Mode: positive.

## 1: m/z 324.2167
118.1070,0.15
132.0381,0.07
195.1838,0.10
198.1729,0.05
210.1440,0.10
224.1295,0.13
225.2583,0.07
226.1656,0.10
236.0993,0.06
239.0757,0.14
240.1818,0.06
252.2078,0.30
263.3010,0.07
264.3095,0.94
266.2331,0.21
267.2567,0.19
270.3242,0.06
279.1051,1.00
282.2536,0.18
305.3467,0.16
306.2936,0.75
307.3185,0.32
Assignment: Best ion formula, uncertain: C18H30NO4+. Some main peaks are unassigned, so the spectrum may be mixed. tR 79.9 min.

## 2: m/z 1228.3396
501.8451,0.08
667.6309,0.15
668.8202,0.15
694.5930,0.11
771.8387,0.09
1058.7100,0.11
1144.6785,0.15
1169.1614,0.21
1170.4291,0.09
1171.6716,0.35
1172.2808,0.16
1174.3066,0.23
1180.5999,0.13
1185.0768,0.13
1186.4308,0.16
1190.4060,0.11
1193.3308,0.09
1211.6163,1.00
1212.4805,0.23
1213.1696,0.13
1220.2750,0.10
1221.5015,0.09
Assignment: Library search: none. Formula: undetermined. Losses from the precursor: 3 H2O to 1174.3066, C4H8 to 1172.2808. tR 78.4 min.

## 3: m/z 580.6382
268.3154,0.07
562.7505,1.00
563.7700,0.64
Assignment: Best ion formula, uncertain: C39H82NO+. tR 75.0 min.

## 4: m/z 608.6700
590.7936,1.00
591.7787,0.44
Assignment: Best ion formula, uncertain: C41H86NO+. tR 76.8 min.

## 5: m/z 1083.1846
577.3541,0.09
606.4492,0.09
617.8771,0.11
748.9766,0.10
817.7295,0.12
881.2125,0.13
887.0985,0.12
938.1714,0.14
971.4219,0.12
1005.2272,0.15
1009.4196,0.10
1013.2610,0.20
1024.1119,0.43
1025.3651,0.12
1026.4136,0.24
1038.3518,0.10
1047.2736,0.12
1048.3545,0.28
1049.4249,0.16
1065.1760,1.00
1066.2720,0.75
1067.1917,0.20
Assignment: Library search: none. Formula: undetermined. Losses from the precursor: H2O to 1065.1760, C3H9N to 1024.1119. tR 79.2 min.

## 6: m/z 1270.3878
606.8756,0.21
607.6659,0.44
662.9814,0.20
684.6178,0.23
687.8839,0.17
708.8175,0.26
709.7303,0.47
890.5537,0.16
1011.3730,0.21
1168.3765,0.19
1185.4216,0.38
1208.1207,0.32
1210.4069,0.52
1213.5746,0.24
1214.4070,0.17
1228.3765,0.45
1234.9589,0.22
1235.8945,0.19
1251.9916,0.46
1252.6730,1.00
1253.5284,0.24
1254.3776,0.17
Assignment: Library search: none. Formula: undetermined. Losses from the precursor: C2H2O to 1228.3765. tR 79.6 min.

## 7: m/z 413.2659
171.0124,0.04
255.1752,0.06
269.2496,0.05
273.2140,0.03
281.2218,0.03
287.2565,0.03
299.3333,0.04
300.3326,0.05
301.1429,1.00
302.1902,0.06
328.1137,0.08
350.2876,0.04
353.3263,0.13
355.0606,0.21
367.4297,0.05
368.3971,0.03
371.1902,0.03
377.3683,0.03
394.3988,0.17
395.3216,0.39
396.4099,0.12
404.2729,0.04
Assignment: Best ion formula, uncertain: C24H38NaO4+. tR 80.2 min.

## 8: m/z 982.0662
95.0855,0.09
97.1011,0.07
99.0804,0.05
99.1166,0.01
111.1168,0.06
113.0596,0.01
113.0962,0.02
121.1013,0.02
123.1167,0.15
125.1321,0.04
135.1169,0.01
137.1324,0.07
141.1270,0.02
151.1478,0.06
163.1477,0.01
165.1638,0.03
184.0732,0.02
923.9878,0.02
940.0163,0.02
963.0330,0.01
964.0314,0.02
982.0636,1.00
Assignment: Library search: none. Formula: undetermined. Losses from the precursor: C3H6 to 940.0163. Small ions: 165.1638 C12H21+, 163.1477 C12H19+, 151.1478 C11H19+, 137.1324 C10H17+, 135.1169 C10H15+, 125.1321 C9H17+, 123.1167 C9H15+, 121.1013 C9H13+, 111.1168 C8H15+, 99.1166 C7H15+, 97.1011 C7H13+, 95.0855 C7H11+. tR 75.2 min.

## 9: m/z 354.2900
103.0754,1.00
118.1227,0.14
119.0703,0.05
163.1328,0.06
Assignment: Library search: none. Formula: undetermined. Small ions: 119.0703 C5H11O3+, 118.1227 C6H16NO+. tR 79.5 min.

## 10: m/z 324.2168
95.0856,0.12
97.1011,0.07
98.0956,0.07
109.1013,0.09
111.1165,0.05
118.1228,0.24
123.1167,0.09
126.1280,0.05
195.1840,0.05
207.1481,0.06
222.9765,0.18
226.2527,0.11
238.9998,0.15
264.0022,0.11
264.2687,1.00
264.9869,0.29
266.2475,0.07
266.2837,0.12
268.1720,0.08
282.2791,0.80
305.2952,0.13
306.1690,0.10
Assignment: Best ion formula, uncertain: C18H30NO4+. A better scan would help confirm this. tR 81.0 min.

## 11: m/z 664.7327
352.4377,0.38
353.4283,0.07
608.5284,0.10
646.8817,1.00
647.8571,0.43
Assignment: Reads as inorganic or metal-containing ion. tR 76.8 min.

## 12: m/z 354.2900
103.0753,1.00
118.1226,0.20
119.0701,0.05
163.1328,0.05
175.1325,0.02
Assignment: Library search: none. Formula: undetermined. Small ions: 119.0701 C5H11O3+, 118.1226 C6H16NO+. tR 82.6 min.

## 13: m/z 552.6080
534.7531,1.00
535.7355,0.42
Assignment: Best ion formula, uncertain: C37H78NO+. A better scan would help confirm this. tR 78.1 min.

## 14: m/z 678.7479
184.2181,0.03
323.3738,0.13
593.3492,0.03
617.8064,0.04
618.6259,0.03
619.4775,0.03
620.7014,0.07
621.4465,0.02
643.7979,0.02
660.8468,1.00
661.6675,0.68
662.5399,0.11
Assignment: Reads as inorganic or metal-containing ion. tR 81.0 min.

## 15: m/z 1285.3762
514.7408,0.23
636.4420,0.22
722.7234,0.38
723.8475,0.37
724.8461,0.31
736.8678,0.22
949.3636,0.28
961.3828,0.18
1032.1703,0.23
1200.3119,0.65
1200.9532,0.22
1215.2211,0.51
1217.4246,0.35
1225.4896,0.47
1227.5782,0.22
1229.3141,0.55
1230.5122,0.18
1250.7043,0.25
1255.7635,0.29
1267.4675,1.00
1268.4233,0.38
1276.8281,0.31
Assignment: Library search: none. Formula: undetermined. Losses from the precursor: C4H8 to 1229.3141. tR 78.7 min.

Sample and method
Sample origin: Homo sapiens
Acquired on: LTQ Orbitrap Velos
Sample: treatment: mock infection; material: primary human airway epithelial cells; time: 0 h; method: lipidomics LC-MS/MS positive mode, HSS T3 column, LTQ Orbitrap Velos
Title: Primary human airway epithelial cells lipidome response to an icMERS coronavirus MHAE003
